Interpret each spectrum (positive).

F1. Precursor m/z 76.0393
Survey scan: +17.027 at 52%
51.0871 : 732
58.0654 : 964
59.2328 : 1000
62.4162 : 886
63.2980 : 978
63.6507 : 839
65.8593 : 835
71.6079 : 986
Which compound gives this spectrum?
Ion formula probably C2H6NO2+. A better scan would help confirm this. Much of the strong signal is not assigned to this ion. Observed at 0.8 min. Collision energy 40.

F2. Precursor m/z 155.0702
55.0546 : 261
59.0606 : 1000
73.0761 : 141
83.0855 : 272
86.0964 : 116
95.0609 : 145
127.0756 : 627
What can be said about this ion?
Precursor loses CO to 127.0756. Fragments with one fitting formula: 127.0756 C7H11O2+, 95.0609 C5H7N2+, 83.0855 C6H11+, 73.0761 C3H9N2+, 59.0606 C2H7N2+, 55.0546 C4H7+. The spectrum may be mixed. Observed at 0.8 min. Collision energy 40.

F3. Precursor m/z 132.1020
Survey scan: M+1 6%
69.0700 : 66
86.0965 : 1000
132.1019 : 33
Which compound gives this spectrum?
[M+H]+ of C6H13NO2; a weak lead is Isoleucine, CCC(C)C(N)C(=O)O or something close to it. Likely class: Carboxylic acids and derivatives. Estimated probability 0.53. Observed at 0.3 min. Collision energy 40.
Peaks: 132.1019 precursor | 86.0965 C5H12N+ (loss of CH2O2) | 69.0700 C5H9+ (loss of CH5NO2)
Candidates for C6H13NO2 [M+H]+, with the chance of each: Isoleucine, CCC(C)C(N)C(=O)O, p=32% | Leucine, CC(C)CC(N)C(=O)O, p=9% | Norleucine, CCCCC(N)C(=O)O, p=3% | something else, p=56%

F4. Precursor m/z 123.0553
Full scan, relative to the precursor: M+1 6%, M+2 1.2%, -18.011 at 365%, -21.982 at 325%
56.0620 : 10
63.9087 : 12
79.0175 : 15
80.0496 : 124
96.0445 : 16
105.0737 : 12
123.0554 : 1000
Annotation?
[M+H]+ of C6H6N2O; a weak lead is Nicotinamide, NC(=O)c1cccnc1 or something close to it. Likely class: Pyridines and derivatives. Estimated probability 0.52. Observed at 0.3 min. Collision energy 40.
Peaks: 123.0554 precursor | 96.0445 C5H6NO+ (loss of HCN) | 80.0496 C5H6N+ (loss of HNCO) | 79.0175 C5H3O+ (loss of CH4N2)
Candidates for C6H6N2O [M+H]+, with the chance of each: Nicotinamide, NC(=O)c1cccnc1, p=44% | Isonicotinamide, NC(=O)c1ccncc1, p=3% | something else, p=53%

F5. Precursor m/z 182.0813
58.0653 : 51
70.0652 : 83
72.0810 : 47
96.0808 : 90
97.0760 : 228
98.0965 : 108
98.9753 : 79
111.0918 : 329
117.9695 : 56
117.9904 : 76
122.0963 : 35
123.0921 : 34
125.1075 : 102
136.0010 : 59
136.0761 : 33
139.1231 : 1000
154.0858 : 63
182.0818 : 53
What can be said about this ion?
Ion formula probably C9H12NO3+. This spectrum alone may not be enough to confirm it. Much of the strong signal is not assigned to this ion. The spectrum may be mixed. Observed at 0.2 min. Collision energy 40.

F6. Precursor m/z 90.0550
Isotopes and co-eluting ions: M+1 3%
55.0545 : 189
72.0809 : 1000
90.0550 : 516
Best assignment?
The ion is C3H8NO2+. Much of the strong signal is not assigned to this ion. Observed at 0.5 min. Collision energy 40.

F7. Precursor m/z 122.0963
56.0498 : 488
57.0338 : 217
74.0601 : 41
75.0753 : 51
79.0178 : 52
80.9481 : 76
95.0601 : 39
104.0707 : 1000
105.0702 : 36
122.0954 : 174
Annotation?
The ion is C8H12N+. The spectrum may be mixed. Observed at 0.2 min. Collision energy 40.

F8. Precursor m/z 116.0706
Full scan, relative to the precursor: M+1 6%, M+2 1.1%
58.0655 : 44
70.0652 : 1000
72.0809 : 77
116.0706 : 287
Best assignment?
Ion C5H10NO2+, likely [M+H]+ of C5H9NO2; structure open. Estimated probability 0.71. Observed at 0.9 min. Collision energy 40.
Peaks: 116.0706 precursor | 72.0809 C4H10N+ (loss of CO2) | 70.0652 C4H8N+ (loss of CH2O2) | 58.0655 C3H8N+ (loss of C2H2O2)
Candidates for C5H9NO2 [M+H]+, with the chance of each: Proline, O=C(O)C1CCCN1, p=36% | Allylglycine, C=CCC(N)C(=O)O, p=4% | 3-amino-4,4-dimethyloxetan-2-one, CC1(C)OC(=O)C1N, p=3% | something else, p=57%

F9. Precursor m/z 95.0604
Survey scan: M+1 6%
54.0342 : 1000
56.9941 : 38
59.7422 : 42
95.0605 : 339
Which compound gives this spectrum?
The ion is C5H7N2+. A better scan would help confirm this. Estimated probability 0.98. Observed at 0.8 min. Collision energy 40.
Peaks: 95.0605 precursor | 54.0342 C3H4N+ (loss of C2H3N)

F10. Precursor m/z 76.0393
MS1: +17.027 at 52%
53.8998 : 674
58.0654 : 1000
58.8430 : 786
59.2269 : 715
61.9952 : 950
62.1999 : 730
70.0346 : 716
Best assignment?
The ion is C2H6NO2+. Much of the strong signal is not assigned to this ion. Observed at 1.0 min. Collision energy 40.

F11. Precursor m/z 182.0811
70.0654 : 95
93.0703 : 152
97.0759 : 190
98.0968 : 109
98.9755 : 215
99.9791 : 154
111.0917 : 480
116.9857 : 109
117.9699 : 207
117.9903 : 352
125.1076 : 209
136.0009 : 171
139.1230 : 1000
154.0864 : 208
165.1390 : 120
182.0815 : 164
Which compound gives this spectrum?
Fragments with one fitting formula: 154.0864 C8H12NO2+, 98.0968 C6H12N+, 93.0703 C7H9+, 70.0654 C4H8N+. The spectrum may be mixed. Observed at 0.8 min. Collision energy 40.

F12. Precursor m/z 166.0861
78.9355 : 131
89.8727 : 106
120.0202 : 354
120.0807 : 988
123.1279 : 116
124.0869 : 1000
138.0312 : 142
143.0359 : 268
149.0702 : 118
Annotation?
The ion is C9H12NO2+. A better scan would help confirm this. The spectrum may be mixed. Observed at 1.1 min. Collision energy 40.

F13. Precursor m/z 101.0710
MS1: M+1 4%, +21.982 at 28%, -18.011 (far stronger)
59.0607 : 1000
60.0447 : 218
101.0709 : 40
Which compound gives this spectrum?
Ion C4H9N2O+, likely [M+H]+ of C4H8N2O; structure open. Likely class: Carboxylic acids and derivatives. Estimated probability 0.98. Observed at 0.8 min. Collision energy 40.
Peaks: 101.0709 precursor | 60.0447 C2H6NO+ (loss of C2H3N) | 59.0607 C2H7N2+ (loss of C2H2O)
Candidates for C4H8N2O [M+H]+, with the chance of each: N-(methyliminomethyl)acetamide, CN=CNC(C)=O, p=8% | N-(1-aminoethylidene)acetamide, CC(=O)N=C(C)N, p=6% | something else, p=86%

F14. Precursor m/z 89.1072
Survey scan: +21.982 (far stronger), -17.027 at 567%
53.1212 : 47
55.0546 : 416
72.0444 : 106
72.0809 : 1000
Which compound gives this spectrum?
Ion C4H13N2+, likely [M+H]+ of C4H12N2; structure open. Likely class: Organonitrogen compounds. Estimated probability 0.86. Observed at 0.2 min. Collision energy 40.
Peaks: 72.0809 C4H10N+ (loss of NH3)
Candidates for C4H12N2 [M+H]+, with the chance of each: Putrescine, NCCCCN, p=36% | butane-1,3-diamine, CC(N)CCN, p=5% | 1,2-diamino-2-methylpropane, CC(C)(N)CN, p=4% | butane-1,2-diamine, CCC(N)CN, p=4% | something else, p=51%

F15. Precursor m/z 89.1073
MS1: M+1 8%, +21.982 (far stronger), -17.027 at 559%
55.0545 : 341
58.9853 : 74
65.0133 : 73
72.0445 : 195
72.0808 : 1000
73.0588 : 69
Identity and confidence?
Ion C4H13N2+, likely [M+H]+ of C4H12N2; structure open. Estimated probability 0.85. Observed at 0.4 min. Collision energy 40.
Peaks: 72.0808 C4H10N+ (loss of NH3)
Candidates for C4H12N2 [M+H]+, with the chance of each: Putrescine, NCCCCN, p=36% | butane-1,3-diamine, CC(N)CCN, p=5% | 1,2-diamino-2-methylpropane, CC(C)(N)CN, p=4% | butane-1,2-diamine, CCC(N)CN, p=4% | something else, p=51%

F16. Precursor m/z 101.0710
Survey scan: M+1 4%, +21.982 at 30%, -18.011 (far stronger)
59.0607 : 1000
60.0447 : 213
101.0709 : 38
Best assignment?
Ion C4H9N2O+, likely [M+H]+ of C4H8N2O; structure open. Likely class: Carboxylic acids and derivatives. Estimated probability 0.98. Observed at 1.0 min. Collision energy 40.
Peaks: 101.0709 precursor | 60.0447 C2H6NO+ (loss of C2H3N) | 59.0607 C2H7N2+ (loss of C2H2O)
Candidates for C4H8N2O [M+H]+, with the chance of each: N-(methyliminomethyl)acetamide, CN=CNC(C)=O, p=8% | N-(1-aminoethylidene)acetamide, CC(=O)N=C(C)N, p=6% | something else, p=86%

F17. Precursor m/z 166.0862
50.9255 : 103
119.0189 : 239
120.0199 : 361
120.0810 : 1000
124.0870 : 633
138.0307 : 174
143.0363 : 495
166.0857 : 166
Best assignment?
Tentatively Phenylalanine, NC(Cc1ccccc1)C(=O)O (C9H11NO2, [M+H]+). The spectrum may be mixed. Observed at 0.2 min. Collision energy 40.

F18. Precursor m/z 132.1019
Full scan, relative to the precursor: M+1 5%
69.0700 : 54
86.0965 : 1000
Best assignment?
[M+H]+ of C6H13NO2; a weak lead is Isoleucine, CCC(C)C(N)C(=O)O or something close to it. Estimated probability 0.53. Observed at 0.9 min. Collision energy 40.
Peaks: 86.0965 C5H12N+ (loss of CH2O2) | 69.0700 C5H9+ (loss of CH5NO2)
Candidates for C6H13NO2 [M+H]+, with the chance of each: Isoleucine, CCC(C)C(N)C(=O)O, p=32% | Leucine, CC(C)CC(N)C(=O)O, p=9% | Norleucine, CCCCC(N)C(=O)O, p=3% | something else, p=56%

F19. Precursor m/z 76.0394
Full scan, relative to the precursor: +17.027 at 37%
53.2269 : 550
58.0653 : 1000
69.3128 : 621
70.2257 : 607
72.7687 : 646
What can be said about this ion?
Ion formula probably C2H6NO2+. A better scan would help confirm this. Much of the strong signal is not assigned to this ion. Observed at 0.4 min. Collision energy 40.

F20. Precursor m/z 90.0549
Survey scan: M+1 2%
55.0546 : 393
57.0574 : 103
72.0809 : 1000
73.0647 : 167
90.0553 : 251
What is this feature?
The ion is C3H8NO2+. Much of the strong signal is not assigned to this ion. Observed at 0.1 min. Collision energy 40.

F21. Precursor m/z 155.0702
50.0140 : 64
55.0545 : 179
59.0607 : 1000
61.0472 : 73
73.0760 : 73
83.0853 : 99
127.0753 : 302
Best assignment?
Ion formula probably C8H11O3+. Much of the strong signal is not assigned to this ion. The spectrum may be mixed. Observed at 0.2 min. Collision energy 40.

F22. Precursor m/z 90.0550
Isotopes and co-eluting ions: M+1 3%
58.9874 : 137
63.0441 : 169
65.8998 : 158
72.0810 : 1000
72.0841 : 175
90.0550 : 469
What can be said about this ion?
The ion is C3H8NO2+. Much of the strong signal is not assigned to this ion. Observed at 0.9 min. Collision energy 40.

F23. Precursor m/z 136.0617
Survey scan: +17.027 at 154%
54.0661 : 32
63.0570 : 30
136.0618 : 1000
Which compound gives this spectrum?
The ion is C5H6N5+. A better scan would help confirm this. Observed at 0.1 min. Collision energy 40.

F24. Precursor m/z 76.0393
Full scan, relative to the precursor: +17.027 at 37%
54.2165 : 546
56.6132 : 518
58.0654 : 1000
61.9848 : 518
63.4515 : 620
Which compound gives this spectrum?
Ion formula probably C2H6NO2+. A better scan would help confirm this. Much of the strong signal is not assigned to this ion. Observed at 0.6 min. Collision energy 40.

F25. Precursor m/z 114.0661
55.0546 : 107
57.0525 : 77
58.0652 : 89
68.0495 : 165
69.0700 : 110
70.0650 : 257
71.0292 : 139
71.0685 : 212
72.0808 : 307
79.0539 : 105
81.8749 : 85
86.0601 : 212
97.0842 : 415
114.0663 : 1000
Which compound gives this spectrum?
The ion is C4H8N3O+. A better scan would help confirm this. The spectrum may be mixed. Observed at 0.1 min. Collision energy 40.

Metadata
Source: Mus musculus
MS platform: Thermo Q Exactive Plus Orbitrap
Genotype: wild type
Treatment: untreated
Material: bone marrow-derived macrophages
Sample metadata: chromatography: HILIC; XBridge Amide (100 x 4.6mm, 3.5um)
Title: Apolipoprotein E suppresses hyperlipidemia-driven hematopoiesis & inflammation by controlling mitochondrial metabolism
